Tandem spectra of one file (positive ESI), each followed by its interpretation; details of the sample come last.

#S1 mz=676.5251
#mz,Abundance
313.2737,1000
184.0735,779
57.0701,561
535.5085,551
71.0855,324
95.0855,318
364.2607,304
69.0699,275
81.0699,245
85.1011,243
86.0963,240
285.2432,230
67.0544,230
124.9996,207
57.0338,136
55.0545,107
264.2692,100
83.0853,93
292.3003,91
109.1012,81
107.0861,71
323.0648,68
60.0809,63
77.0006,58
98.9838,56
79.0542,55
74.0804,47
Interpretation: Best ion formula, uncertain: C37H75NO7P+. tR 4.1 min.

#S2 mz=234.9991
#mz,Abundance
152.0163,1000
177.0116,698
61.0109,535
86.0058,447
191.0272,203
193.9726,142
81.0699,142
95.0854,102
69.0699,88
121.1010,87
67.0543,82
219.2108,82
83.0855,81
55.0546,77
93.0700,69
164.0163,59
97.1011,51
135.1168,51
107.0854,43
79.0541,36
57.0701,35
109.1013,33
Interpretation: Peaks explained: 191.0272 C9H7N2OS+, 177.0116 C8H5N2OS+, 164.0163 C8H6NOS+. Ion C10H7N2OS2+, likely [M+H]+ of C10H6N2OS2; structure open. tR 3.8 min.

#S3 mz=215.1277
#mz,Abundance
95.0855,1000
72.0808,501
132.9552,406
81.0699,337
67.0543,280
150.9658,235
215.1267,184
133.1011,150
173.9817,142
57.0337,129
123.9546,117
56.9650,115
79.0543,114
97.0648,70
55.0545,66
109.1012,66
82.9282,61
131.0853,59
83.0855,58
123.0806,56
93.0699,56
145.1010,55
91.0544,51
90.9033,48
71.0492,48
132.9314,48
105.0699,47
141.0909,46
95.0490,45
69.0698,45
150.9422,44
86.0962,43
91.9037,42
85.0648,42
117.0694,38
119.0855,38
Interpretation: Fragment formulas: 133.1011 C10H13+, 95.0855 C7H11+, 81.0699 C6H9+, 67.0543 C5H7+. Best ion formula, uncertain: C11H19O4+. tR 5.9 min.

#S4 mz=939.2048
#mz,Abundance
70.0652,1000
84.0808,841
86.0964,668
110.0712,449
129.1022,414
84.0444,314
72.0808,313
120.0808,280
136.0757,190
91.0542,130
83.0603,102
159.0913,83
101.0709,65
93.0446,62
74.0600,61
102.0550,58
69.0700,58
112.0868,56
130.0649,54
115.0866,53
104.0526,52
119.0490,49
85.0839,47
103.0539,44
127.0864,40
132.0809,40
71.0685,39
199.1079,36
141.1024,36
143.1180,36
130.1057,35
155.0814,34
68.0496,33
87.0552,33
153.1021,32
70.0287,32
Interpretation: Small ions: 129.1022 C6H13N2O+, 120.0808 C8H10N+, 110.0712 C5H8N3+, 86.0964 C5H12N+, 84.0808 C5H10N+, 84.0444 C4H6NO+, 72.0808 C4H10N+, 70.0652 C4H8N+. Commonly read as 120.0808 (phenylalanine immonium), 110.0712 (histidine immonium), 86.0964 (leucine or isoleucine immonium), though other structures fit. tR 5.9 min.

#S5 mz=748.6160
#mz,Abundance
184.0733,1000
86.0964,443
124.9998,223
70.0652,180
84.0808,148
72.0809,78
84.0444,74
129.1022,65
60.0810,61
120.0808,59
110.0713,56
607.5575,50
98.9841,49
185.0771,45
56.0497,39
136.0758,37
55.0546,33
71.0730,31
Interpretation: Small ions: 129.1022 C6H13N2O+, 120.0808 C8H10N+, 86.0964 C5H12N+, 84.0808 C5H10N+, 84.0444 C4H6NO+, 72.0809 C4H10N+, 70.0652 C4H8N+, 60.0810 C3H10N+. Commonly read as 70.0652 (proline immonium), though other structures fit. tR 5.9 min.

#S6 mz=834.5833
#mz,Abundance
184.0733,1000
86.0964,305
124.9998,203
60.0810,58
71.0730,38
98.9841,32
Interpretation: A weak lead: PC 36:2;O3, C44H84NO11P, [M+H]+. tR 3.5 min.

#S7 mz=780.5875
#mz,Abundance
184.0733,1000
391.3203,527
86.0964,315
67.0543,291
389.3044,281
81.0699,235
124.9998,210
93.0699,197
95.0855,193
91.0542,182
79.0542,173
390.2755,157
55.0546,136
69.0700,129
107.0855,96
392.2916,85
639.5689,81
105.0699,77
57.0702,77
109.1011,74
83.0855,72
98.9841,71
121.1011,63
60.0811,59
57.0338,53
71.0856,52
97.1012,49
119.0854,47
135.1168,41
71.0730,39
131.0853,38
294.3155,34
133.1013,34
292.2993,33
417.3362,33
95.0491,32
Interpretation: Best ion formula, uncertain: C45H83NO7P+. tR 4.1 min.

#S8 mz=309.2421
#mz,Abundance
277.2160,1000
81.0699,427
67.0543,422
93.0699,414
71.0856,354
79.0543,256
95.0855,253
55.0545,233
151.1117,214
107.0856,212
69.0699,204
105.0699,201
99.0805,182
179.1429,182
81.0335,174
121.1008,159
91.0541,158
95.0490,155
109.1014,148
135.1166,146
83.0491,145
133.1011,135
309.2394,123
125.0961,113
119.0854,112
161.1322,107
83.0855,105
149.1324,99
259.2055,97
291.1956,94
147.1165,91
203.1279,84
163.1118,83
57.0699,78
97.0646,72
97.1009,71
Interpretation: Losses from the precursor: CH4O to 277.2160. Main product ions: 277.2160 C18H29O2+, 93.0699 C7H9+, 81.0699 C6H9+, 67.0543 C5H7+. A weak lead: FA 18:3;O methyl ester, C19H32O3, [M+H]+. tR 4.7 min.

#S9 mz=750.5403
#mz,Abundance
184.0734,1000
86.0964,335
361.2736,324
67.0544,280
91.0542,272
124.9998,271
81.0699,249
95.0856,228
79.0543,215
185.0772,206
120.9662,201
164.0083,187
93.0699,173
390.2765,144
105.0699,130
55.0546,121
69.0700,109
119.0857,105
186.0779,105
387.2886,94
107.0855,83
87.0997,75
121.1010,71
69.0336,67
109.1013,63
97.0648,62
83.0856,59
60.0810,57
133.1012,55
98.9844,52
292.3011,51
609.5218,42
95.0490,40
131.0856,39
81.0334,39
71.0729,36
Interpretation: Best ion formula, uncertain: C41H78NNaO7P+. This ion alone may not settle the call. tR 5.4 min.

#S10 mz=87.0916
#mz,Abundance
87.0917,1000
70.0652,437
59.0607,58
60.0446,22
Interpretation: Losses from the precursor: NH3 to 70.0652, C2H4 to 59.0607. [M+H]+ of C4H10N2; best candidate, uncertain: Piperazine, C1CNCCN1. tR 5.6 min.
Candidates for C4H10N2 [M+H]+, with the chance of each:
Piperazine, C1CNCCN1 70%
pyrrolidin-3-amine, NC1CCNC1 4%
other 26%

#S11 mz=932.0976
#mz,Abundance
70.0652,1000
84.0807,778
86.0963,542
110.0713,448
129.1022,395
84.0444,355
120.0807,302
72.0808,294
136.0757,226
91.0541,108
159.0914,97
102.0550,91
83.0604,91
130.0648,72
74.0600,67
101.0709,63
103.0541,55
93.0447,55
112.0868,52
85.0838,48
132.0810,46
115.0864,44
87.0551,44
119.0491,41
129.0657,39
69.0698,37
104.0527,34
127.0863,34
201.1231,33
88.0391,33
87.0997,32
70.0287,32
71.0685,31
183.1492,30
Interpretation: Small ions: 129.1022 C6H13N2O+, 120.0807 C8H10N+, 110.0713 C5H8N3+, 86.0963 C5H12N+, 84.0807 C5H10N+, 84.0444 C4H6NO+, 72.0808 C4H10N+, 70.0652 C4H8N+. Commonly read as 120.0807 (phenylalanine immonium), 110.0713 (histidine immonium), 86.0963 (leucine or isoleucine immonium), though other structures fit. tR 5.9 min.

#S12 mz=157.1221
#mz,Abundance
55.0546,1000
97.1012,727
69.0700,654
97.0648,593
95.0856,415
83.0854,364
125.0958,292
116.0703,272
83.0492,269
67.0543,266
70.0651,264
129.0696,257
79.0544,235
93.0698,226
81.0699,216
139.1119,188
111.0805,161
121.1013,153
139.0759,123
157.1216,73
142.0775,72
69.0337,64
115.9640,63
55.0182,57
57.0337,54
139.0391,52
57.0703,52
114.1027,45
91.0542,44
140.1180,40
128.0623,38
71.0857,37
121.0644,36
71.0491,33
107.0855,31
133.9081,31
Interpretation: Losses from the precursor: H2O to 139.1119, CH4O to 125.0958, C2H6O to 111.0805, C2H4O2 to 97.1012. Small ions: 125.0958 C8H13O+, 97.1012 C7H13+, 97.0648 C6H9O+, 95.0856 C7H11+, 83.0854 C6H11+, 83.0492 C5H7O+, 69.0700 C5H9+, 55.0546 C4H7+. tR 3.5 min.

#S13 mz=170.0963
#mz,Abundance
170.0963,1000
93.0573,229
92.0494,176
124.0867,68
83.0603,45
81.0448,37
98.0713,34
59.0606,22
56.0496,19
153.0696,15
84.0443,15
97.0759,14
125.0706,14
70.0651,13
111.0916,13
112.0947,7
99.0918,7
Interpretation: Losses from the precursor: C6H6 to 92.0494. Composition C12H12N+; not identified further. This scan alone may not settle the call. tR 4.4 min.

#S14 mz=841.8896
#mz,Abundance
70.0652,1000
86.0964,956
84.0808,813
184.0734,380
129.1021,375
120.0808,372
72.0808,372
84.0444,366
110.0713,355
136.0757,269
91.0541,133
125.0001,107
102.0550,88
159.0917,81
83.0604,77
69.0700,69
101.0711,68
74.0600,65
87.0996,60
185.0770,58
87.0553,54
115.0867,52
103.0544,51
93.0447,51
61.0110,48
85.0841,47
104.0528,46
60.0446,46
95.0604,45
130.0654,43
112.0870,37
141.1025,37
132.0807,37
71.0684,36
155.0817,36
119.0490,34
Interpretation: Small ions: 129.1021 C6H13N2O+, 120.0808 C8H10N+, 110.0713 C5H8N3+, 86.0964 C5H12N+, 84.0808 C5H10N+, 84.0444 C4H6NO+, 72.0808 C4H10N+, 70.0652 C4H8N+. Commonly read as 120.0808 (phenylalanine immonium), 110.0713 (histidine immonium), 84.0808 (lysine or pipecolate immonium), though other structures fit. tR 5.8 min.

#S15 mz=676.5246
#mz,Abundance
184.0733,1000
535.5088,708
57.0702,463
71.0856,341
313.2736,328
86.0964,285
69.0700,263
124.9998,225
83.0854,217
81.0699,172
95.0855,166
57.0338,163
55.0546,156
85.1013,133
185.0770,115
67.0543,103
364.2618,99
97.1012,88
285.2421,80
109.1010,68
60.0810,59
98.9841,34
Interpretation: Fragment formulas: 535.5088 C35H67O3+, 184.0733 C5H15NO4P+, 57.0702 C4H9+. Best ion formula, uncertain: C37H75NO7P+. tR 3.7 min.

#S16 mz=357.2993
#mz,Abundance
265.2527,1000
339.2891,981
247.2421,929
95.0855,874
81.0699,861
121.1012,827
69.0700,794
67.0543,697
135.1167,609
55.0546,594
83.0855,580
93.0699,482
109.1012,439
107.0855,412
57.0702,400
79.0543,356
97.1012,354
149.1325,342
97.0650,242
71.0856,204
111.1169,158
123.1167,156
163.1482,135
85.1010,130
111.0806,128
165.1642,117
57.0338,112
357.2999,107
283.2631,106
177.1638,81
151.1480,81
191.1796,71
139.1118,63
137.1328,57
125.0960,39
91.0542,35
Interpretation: Losses from the precursor: H2O to 339.2891. Likely the lipid MG 18:1 (C21H40O4, [M+H]+). tR 4.6 min.

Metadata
Source: Mus musculus
Instrument: Q Exactive
Preparation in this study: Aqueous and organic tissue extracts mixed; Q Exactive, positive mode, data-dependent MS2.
Extract: aqueous and organic extracts mixed
Method: Q Exactive, positive mode, ddMS2
Material: oesophagus tissue
Title: Mice GIMap Oesophagus Positive
